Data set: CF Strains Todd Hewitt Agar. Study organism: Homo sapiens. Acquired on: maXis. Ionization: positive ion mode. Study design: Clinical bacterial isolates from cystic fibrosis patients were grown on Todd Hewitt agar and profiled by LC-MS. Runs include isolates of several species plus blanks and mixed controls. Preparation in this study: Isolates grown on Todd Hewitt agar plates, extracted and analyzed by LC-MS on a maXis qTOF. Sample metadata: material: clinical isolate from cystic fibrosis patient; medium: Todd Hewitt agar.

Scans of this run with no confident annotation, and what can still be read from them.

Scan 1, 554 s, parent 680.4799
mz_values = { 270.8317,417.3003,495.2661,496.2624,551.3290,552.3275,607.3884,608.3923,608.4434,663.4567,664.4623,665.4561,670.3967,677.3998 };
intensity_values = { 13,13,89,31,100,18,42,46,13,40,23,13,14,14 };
annotation = ["","","C30H40O4P+","C29H39NO4P+","C34H48O4P+","","C38H56O4P+ (loss of C4H11N)","","","C42H64O4P+ (loss of NH3)","","","",""]
Assignment: Ion formula probably C42H67NO4P+. (p = 0.58)

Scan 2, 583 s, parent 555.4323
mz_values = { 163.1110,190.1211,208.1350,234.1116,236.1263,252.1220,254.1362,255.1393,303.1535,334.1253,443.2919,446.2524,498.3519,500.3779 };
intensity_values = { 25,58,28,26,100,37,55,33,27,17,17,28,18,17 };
annotation = ["C11H15O+","C12H16NO+","","C13H16NO3+","C13H18NO3+","C13H18NO4+","C13H20NO4+","","C13H23N2O6+","","","","",""]
Assignment: Ion formula probably C31H59N2O6+. Another ion of the same compound would help confirm this. (p = 0.65)

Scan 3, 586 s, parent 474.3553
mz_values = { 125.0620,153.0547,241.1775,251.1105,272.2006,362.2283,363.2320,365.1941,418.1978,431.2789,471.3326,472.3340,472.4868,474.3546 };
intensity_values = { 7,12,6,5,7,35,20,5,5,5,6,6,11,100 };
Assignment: Ion formula probably C29H48NO4+. A better scan would help confirm this.

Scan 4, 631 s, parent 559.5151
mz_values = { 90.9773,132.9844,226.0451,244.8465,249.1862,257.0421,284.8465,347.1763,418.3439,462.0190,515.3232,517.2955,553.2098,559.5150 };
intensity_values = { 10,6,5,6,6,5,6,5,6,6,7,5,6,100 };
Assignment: Ion formula probably C34H68N2NaO2+. Another ion of the same compound would help confirm this.

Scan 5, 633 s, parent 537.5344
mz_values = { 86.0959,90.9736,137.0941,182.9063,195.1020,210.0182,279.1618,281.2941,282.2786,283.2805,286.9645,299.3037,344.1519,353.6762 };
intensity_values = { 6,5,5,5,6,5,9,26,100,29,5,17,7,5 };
annotation = ["C5H12N+","","","","","","","C18H37N2+","C18H36NO+","","","C18H39N2O+","",""]
Assignment: Ion formula probably C34H69N2O2+. (p = 0.63).
Chance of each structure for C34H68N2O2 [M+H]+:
N-[2-(hexadecanoylamino)ethyl]hexadecanamide, CCCCCCCCCCCCCCCC(=O)NCCNC(=O)CCCCCCCCCCCCCCC 0.26
none of these 0.74

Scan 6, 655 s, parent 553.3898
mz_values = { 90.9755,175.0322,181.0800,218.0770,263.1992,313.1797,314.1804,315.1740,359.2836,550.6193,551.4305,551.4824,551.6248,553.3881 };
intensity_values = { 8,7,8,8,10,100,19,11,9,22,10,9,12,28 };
annotation = ["","","","","","C20H25O3+","","","","","","","","C33H54NaO5+ precursor"]
Assignment: [M+Na]+ of C33H54O5; a weak lead is vitamin e succinate, Cc1c(C)c2c(c(C)c1OC(=O)CCC(=O)O)CCC(C)(CCCC(C)CCCC(C)CCCC(C)C)O2 or something close to it. A better scan would help confirm this. (p = 0.53).
Chance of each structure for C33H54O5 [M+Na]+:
vitamin e succinate, Cc1c(C)c2c(c(C)c1OC(=O)CCC(=O)O)CCC(C)(CCCC(C)CCCC(C)CCCC(C)C)O2 0.53
none of these 0.47

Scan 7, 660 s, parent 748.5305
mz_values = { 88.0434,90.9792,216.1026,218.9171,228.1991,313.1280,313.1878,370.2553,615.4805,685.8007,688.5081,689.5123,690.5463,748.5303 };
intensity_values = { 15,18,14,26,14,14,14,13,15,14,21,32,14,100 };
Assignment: Ion formula probably C41H75NNaO9+. Another ion of the same compound would help confirm this.

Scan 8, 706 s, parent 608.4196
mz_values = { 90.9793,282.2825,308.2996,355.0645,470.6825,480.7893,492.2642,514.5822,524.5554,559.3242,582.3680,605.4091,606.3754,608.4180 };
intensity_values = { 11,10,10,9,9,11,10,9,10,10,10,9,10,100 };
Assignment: Ion formula probably C38H55N3NaO2+. Another ion of the same compound would help confirm this.

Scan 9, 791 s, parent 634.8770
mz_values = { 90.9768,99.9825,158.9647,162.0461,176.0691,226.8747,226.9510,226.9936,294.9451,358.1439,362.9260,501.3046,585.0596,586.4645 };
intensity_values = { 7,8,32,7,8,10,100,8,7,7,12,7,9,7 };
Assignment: Likely inorganic or metal-containing ion. A better scan would help confirm this. (p = 0.78)

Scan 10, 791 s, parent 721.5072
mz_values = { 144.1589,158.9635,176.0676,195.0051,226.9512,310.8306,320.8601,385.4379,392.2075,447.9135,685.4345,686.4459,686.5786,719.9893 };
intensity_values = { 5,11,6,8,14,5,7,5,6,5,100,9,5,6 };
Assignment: Ion formula probably C38H74O10P+. A better scan would help confirm this. Much of the strong signal is not assigned to this ion.
